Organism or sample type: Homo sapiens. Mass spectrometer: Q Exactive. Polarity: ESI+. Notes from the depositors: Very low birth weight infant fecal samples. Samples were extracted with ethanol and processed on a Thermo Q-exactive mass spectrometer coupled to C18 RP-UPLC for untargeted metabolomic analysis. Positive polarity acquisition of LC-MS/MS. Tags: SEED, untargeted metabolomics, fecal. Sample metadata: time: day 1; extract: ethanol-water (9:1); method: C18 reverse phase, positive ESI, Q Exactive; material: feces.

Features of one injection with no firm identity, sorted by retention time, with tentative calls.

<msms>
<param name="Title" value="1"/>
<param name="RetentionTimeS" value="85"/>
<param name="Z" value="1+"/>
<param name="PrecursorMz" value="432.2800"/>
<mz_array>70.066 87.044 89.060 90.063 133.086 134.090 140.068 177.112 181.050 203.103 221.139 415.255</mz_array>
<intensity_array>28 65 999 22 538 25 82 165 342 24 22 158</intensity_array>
<ann>"" "C4H7O2+" "C4H9O2+ (*CCOCCO)" "" "C6H13O3+ (*CCOCCOCCO)" "" "" "C8H17O4+ (*CCOCCOCCOCCO)" "C9H9O4+" "" "" "C18H39O10+ (loss of NH3)"</ann>
</msms>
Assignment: Likely Nonaethylene glycol, OCCOCCOCCOCCOCCOCCOCCOCCOCCO (C18H38O10, [M+NH4]+). Class: Organooxygen compounds. Confidence 0.85.
Candidates for C18H38O10 [M+NH4]+, with the chance of each: Nonaethylene glycol, OCCOCCOCCOCCOCCOCCOCCOCCOCCO 85% | not listed 15%

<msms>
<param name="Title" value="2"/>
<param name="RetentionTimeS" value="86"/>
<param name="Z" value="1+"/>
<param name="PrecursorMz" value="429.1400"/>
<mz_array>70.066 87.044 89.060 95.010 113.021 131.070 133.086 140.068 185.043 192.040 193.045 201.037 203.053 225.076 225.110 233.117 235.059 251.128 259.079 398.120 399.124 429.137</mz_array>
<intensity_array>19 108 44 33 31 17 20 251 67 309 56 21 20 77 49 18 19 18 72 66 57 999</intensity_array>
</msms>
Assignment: Fragments with one fitting formula: 89.060 C4H9O2+, 87.044 C4H7O2+, 70.066 C4H8N+. No confident formula. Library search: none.

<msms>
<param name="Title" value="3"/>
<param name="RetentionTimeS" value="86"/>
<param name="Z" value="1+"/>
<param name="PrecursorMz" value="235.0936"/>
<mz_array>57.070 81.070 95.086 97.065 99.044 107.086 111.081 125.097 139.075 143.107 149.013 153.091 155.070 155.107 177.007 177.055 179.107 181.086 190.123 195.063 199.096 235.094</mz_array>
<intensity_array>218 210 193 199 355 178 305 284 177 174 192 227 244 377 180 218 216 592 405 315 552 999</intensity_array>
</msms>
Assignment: Fragments with one fitting formula: 125.097 C8H13O+, 107.086 C8H11+, 95.086 C7H11+, 81.070 C6H9+, 57.070 C4H9+. No confident formula. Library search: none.

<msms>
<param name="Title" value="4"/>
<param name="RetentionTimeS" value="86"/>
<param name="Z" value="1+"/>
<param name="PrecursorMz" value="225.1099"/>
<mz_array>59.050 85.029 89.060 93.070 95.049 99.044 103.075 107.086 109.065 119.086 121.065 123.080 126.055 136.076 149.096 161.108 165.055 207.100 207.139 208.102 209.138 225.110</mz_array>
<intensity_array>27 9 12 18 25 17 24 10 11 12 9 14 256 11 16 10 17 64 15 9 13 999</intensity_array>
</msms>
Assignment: Tentative composition C10H18NaO4+. This scan alone may not settle the call.

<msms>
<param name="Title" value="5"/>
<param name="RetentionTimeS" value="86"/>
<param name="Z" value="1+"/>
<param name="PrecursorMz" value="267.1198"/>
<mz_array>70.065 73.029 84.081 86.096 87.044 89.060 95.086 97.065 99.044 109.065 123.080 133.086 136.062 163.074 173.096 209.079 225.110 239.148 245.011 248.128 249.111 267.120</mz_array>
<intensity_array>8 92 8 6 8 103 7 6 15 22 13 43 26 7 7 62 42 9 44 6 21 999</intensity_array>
<ann>"" "C3H5O2+ (loss of C9H15NaO3)" "" "" "C4H7O2+ (loss of C8H13NaO3)" "C4H9O2+ (loss of C8H11NaO3)" "C7H11+ (loss of C5H9NaO5)" "C6H9O+ (loss of C6H11NaO4)" "C5H7O2+ (loss of C7H13NaO3)" "C7H9O+ (loss of C5H11NaO4)" "C8H11O+ (loss of C4H9NaO4)" "C6H13O3+ (loss of C6H7NaO2)" "" "C10H11O2+ (loss of C2H9NaO3)" "C12H13O+ (loss of H7NaO4)" "C9H14NaO4+ (loss of C3H6O)" "C10H18NaO4+ (loss of C2H2O)" "" "" "" "C12H18NaO4+ (loss of H2O)" "precursor"</ann>
</msms>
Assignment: Tentative composition C12H20NaO5+. This scan alone may not settle the call. Confidence 0.75.

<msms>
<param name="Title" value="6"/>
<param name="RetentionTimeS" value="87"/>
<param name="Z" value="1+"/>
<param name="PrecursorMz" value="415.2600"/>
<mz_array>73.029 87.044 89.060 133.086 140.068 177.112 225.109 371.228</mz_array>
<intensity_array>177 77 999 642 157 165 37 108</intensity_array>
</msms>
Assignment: Fragments with one fitting formula: 89.060 C4H9O2+, 87.044 C4H7O2+, 73.029 C3H5O2+. Possible markers: 89.060 (polyethylene glycol unit). No confident formula. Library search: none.

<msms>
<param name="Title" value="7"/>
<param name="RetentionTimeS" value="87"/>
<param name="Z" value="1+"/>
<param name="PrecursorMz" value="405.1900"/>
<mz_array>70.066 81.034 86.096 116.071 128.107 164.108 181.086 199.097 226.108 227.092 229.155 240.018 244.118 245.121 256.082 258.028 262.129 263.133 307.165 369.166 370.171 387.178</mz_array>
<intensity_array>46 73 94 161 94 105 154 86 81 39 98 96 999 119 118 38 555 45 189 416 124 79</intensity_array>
<ann>"C4H8N+" "C5H5O+" "C5H12N+" "C5H10NO2+" "C7H14NO+" "C10H14NO+" "C10H13O3+" "C10H15O4+" "C11H16NO4+ (loss of C6H13NO5)" "" "C11H21N2O3+ (loss of C6H8O6)" "" "C11H18NO5+ (loss of C6H11NO4)" "" "C11H14NO6+ (loss of C6H15NO3)" "" "C11H20NO6+ (loss of C6H9NO3)" "" "C16H23N2O4+ (loss of CH6O5)" "C17H25N2O7+ (loss of 2 H2O)" "" "C17H27N2O8+ (loss of H2O)"</ann>
</msms>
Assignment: Likely formula C17H28N2O9 ([M+H]+, ion C17H29N2O9+). Class: Carboxylic acids and derivatives. Confidence 0.90.

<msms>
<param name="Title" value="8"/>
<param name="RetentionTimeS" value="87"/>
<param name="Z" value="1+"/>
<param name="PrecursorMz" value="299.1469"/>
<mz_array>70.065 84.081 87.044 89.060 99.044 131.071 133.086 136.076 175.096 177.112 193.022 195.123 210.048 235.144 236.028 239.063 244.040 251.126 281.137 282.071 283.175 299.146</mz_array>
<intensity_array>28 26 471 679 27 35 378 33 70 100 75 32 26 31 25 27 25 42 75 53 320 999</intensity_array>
<ann>"" "" "C4H7O2+" "C4H9O2+" "C5H7O2+" "C6H11O3+ (loss of C7H13NaO3)" "C6H13O3+ (loss of C7H11NaO3)" "" "C8H15O4+ (loss of C5H9NaO2)" "C8H17O4+ (loss of C5H7NaO2)" "" "C8H19O5+ (loss of C5H5NaO)" "" "" "" "" "" "C12H20NaO4+ (loss of CH4O2)" "C13H22NaO5+ (loss of H2O)" "" "" "precursor"</ann>
</msms>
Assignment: Likely formula C13H24O6 ([M+Na]+, ion C13H24NaO6+). This scan alone may not settle the call. Confidence 0.84.

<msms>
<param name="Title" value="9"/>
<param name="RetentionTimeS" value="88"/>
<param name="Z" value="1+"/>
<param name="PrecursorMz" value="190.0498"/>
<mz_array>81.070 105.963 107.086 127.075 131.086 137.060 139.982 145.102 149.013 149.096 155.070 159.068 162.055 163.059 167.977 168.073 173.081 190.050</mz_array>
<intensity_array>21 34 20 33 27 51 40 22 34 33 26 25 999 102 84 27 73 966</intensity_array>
<ann>"" "" "" "" "" "" "" "" "" "" "" "" "C9H8NO2+ (loss of CO)" "" "" "" "" "precursor"</ann>
</msms>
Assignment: Likely formula C10H7NO3 ([M+H]+, ion C10H8NO3+). This scan alone may not settle the call. Confidence 0.87.
Candidates for C10H7NO3 [M+H]+, with the chance of each: Kynurenic acid, O=C(O)c1cc(=O)c2ccccc2[nH]1 29% | (8-hydroxyquinolin-2-yl) formate, O=COc1ccc2cccc(O)c2n1 12% | (4-oxo-1H-quinolin-2-yl) formate, O=COc1cc(=O)c2ccccc2[nH]1 4% | not listed 55%

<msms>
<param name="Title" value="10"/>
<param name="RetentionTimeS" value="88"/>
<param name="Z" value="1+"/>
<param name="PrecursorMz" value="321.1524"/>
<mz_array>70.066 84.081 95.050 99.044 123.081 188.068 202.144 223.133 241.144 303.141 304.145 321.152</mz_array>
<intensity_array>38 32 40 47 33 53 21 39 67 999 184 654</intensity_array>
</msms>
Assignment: Neutral losses: H2O to 303.141. Tentative formulas, best first: C13H22N4NaO4+ (score 0.11, explains 80%). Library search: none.

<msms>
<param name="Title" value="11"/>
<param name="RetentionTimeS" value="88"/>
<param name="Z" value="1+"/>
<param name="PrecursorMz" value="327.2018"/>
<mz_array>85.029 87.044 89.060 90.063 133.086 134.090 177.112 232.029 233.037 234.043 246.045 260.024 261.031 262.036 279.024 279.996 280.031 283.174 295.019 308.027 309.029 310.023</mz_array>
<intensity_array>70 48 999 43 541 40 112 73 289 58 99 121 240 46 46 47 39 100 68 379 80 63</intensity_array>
<ann>"C4H5O2+" "C4H7O2+" "C4H9O2+" "" "C6H13O3+ (loss of C8H18O5)" "" "C8H17O4+ (loss of C6H14O4)" "" "" "" "" "" "" "" "" "" "" "C12H27O7+ (loss of C2H4O)" "" "" "" ""</ann>
</msms>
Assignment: [M+H]+ of C14H30O8; best candidate, uncertain: heptaethylene glycol, OCCOCCOCCOCCOCCOCCOCCO. Confidence 0.56.
Candidates for C14H30O8 [M+H]+, with the chance of each: heptaethylene glycol, OCCOCCOCCOCCOCCOCCOCCO 56% | not listed 44%

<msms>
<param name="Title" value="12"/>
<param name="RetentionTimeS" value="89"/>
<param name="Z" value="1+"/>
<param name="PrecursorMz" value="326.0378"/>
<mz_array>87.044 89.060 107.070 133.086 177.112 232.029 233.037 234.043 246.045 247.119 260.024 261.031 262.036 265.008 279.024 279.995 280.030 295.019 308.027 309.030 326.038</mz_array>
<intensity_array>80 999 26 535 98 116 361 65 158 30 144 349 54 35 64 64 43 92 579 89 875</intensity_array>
<ann>"C4H7O2+" "" "" "" "" "C9H6N5OS+ (loss of C2H6O2S)" "" "" "C10H8N5OS+ (loss of CH4O2S)" "" "C10H6N5O2S+ (loss of CH6OS)" "C10H7N5O2S+•" "" "" "" "C9H6N5O2S2+ (loss of C2H6O)" "" "" "C11H10N5O2S2+ (loss of H2O)" "" "precursor"</ann>
</msms>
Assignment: Ion formula C11H12N5O3S2+; adduct and structure open. Confidence 0.91.

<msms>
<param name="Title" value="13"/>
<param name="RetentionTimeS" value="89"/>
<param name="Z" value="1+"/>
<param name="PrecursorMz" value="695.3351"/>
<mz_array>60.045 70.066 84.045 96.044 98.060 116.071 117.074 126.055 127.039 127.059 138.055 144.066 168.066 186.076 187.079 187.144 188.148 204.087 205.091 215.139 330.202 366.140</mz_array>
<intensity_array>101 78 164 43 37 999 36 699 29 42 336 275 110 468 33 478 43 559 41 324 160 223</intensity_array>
<ann>"C2H6NO+" "C4H8N+" "C4H6NO+" "C5H6NO+" "" "C5H10NO2+" "" "C6H8NO2+" "" "" "C7H8NO2+" "C6H10NO3+" "C8H10NO3+" "C8H12NO4+" "" "C9H19N2O2+" "" "C8H14NO5+" "" "C10H19N2O3+" "C15H28N3O5+" "C14H24NO10+"</ann>
</msms>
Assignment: Tentative composition C29H51N4O15+. Confidence 0.75.

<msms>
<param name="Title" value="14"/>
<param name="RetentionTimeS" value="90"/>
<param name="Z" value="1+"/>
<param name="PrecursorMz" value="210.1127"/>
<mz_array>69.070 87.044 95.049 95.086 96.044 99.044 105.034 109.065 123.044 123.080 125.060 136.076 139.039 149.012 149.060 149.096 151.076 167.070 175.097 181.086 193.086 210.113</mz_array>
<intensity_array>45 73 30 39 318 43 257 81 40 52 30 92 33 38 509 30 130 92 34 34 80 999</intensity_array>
<ann>"C5H9+ (loss of C6H7NO3)" "C4H7O2+ (loss of C7H9NO)" "C6H7O+ (loss of C5H9NO2)" "C7H11+ (loss of C4H5NO3)" "C5H6NO+ (loss of C6H10O2)" "C5H7O2+ (loss of C6H9NO)" "C7H5O+ (loss of C4H11NO2)" "C7H9O+ (loss of C4H7NO2)" "C7H7O2+ (loss of C4H9NO)" "C8H11O+ (loss of C3H5NO2)" "C7H9O2+ (loss of C4H7NO)" "C8H10NO+ (loss of C3H6O2)" "C7H7O3+ (loss of C4H9N)" "" "C9H9O2+ (loss of C2H7NO)" "C10H13O+ (loss of CH3NO2)" "C9H11O2+ (loss of C2H5NO)" "C9H11O3+ (loss of C2H5N)" "" "C10H13O3+ (loss of CH3N)" "C11H13O3+ (loss of NH3)" "precursor"</ann>
</msms>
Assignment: Likely formula C11H15NO3 ([M+H]+, ion C11H16NO3+). Confidence 0.82.

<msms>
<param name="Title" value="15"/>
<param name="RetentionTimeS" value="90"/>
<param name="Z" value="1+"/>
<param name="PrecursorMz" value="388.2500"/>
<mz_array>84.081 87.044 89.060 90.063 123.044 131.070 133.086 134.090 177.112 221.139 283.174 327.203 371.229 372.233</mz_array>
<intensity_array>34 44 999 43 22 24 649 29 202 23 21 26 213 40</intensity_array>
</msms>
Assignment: Fragments with one fitting formula: 89.060 C4H9O2+. Possible markers: 89.060 (polyethylene glycol unit). Tentative formulas, best first: C20H38NO4S+ (score 0.10, explains 76%). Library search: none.

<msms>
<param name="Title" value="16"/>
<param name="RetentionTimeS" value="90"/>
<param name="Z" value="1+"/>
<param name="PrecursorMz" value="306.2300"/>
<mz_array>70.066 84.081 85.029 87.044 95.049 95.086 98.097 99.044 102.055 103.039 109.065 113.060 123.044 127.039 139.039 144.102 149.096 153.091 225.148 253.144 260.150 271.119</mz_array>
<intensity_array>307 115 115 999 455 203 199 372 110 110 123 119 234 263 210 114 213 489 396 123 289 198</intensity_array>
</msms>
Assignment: Fragments with one fitting formula: 103.039 C4H7O3+, 102.055 C4H8NO2+, 98.097 C6H12N+, 95.086 C7H11+, 87.044 C4H7O2+, 85.029 C4H5O2+, 84.081 C5H10N+, 70.066 C4H8N+. Possible markers: 70.066 (proline immonium). No confident formula. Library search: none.

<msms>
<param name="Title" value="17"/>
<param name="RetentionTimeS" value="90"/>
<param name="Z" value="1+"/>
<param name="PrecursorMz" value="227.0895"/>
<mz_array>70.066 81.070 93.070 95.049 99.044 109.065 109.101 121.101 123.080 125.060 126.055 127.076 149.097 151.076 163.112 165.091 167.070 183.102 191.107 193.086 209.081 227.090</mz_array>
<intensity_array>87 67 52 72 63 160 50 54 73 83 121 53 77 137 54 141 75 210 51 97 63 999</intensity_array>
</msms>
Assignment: Fragments with one fitting formula: 81.070 C6H9+, 70.066 C4H8N+. Possible markers: 70.066 (proline immonium). No confident formula. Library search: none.

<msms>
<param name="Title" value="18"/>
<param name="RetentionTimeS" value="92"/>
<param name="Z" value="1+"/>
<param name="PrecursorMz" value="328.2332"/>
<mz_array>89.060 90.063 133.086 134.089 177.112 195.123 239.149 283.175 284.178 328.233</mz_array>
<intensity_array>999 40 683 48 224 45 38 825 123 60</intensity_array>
<ann>"C4H9O2+" "" "C6H13O3+ (loss of C8H21NO4)" "" "C8H17O4+ (loss of C6H17NO3)" "C8H19O5+ (loss of C6H15NO2)" "" "C12H27O7+ (loss of C2H7N)" "" "precursor"</ann>
</msms>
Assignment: [M+NH4]+ of C14H30O7; best candidate, uncertain: CCOCCOCCOCCOCCOCCOCCO. Class: Organooxygen compounds. Confidence 0.63.
Candidates for C14H30O7 [M+NH4]+, with the chance of each: CCOCCOCCOCCOCCOCCOCCO 63% | not listed 37%

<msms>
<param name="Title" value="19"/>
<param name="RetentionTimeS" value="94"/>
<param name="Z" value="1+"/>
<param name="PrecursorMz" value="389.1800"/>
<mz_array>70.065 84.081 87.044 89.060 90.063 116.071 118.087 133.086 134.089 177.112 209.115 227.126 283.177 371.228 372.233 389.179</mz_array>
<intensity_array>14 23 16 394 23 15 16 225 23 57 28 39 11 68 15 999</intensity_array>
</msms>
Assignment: Fragments with one fitting formula: 89.060 C4H9O2+, 84.081 C5H10N+. Possible markers: 89.060 (polyethylene glycol unit). No confident formula. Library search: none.

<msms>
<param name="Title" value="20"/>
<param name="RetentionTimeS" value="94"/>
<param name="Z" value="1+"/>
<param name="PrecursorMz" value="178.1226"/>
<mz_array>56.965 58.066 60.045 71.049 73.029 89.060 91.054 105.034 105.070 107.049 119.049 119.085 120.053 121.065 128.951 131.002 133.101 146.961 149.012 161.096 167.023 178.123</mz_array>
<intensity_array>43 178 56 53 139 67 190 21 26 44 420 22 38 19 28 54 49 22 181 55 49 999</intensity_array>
<ann>"" "C3H8N+ (loss of C8H8O)" "C2H6NO+ (loss of C9H10)" "C4H7O+ (loss of C7H9N)" "" "" "C7H7+ (loss of C4H9NO)" "C7H5O+ (loss of C4H11N)" "C8H9+ (loss of C3H7NO)" "C7H7O+ (loss of C4H9N)" "C8H7O+ (loss of C3H9N)" "C9H11+ (loss of C2H5NO)" "" "C8H9O+ (loss of C3H7N)" "" "" "C10H13+ (loss of CH3NO)" "" "" "C11H13O+ (loss of NH3)" "" "precursor"</ann>
</msms>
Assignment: Likely formula C11H15NO ([M+H]+, ion C11H16NO+). This scan alone may not settle the call. Confidence 0.85.

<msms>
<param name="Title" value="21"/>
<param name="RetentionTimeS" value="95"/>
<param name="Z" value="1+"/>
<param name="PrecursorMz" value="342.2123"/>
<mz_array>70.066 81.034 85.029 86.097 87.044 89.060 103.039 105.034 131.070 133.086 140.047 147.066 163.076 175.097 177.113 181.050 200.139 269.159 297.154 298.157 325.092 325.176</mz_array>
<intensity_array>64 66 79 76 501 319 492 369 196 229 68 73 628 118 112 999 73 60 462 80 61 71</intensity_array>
<ann>"" "C5H5O+" "C4H5O2+" "" "C4H7O2+" "C4H9O2+" "C4H7O3+" "C7H5O+" "C6H11O3+" "C6H13O3+" "" "C6H11O4+ (loss of C8H21NO4)" "C10H11O2+ (loss of C4H21NO6)" "C8H15O4+ (loss of C6H17NO4)" "C8H17O4+ (loss of C6H15NO4)" "C9H9O4+ (loss of C5H23NO4)" "" "C11H25O7+ (loss of C3H7NO)" "C12H25O8+ (loss of C2H7N)" "" "" ""</ann>
</msms>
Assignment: Likely formula C14H28O8 ([M+NH4]+, ion C14H32NO8+). Confidence 0.86.
Candidates for C14H28O8 [M+NH4]+, with the chance of each: CCOC(=O)COCCOCCOCCOCCOCCO 12% | not listed 88%

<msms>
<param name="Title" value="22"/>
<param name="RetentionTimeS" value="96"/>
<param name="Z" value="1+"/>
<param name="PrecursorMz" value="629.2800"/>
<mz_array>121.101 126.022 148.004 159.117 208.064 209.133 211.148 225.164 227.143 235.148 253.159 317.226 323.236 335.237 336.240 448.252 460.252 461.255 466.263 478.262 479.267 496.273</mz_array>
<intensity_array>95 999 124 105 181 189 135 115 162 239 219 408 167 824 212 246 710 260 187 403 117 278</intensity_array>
<ann>"C9H13+" "C2H8NO3S+" "" "C12H15+" "C7H14NO4S+" "" "C16H19+" "C17H21+" "C16H19O+" "" "" "" "" "" "" "" "C22H38NO9+ (loss of C4H11NO2S2)" "" "" "C22H40NO10+ (loss of C4H9NOS2)" "" "C22H42NO11+ (loss of C4H7NS2)"</ann>
</msms>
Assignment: Tentative composition C26H49N2O11S2+. Confidence 0.51.
